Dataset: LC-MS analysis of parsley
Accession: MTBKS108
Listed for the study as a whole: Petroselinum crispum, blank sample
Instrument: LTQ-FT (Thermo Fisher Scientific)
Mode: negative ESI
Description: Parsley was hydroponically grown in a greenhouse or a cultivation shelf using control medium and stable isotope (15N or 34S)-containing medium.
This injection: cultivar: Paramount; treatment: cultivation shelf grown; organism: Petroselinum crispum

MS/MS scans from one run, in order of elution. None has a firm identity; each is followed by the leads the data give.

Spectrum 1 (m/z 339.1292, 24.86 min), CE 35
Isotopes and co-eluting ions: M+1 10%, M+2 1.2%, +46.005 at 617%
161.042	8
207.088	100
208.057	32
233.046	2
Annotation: C13H23O10-; most likely C13H24O10 as [M-H]-. No structure assigned. Likely class: Organooxygen compounds. A better scan would help confirm this.
Peak assignments: 207.088 = C8H15O6- loss of C5H8O4

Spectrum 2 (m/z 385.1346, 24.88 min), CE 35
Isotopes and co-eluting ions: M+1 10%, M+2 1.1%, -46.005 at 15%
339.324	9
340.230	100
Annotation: Composition C14H25O12-; not identified further. Another ion of the same compound would help confirm this. Much of the strong signal is not assigned to this ion.

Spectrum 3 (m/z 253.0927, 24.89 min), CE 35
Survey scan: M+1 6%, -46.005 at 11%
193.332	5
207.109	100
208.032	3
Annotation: Tentative composition C9H17O8-. A better scan would help confirm this. Much of the strong signal is not assigned to this ion.
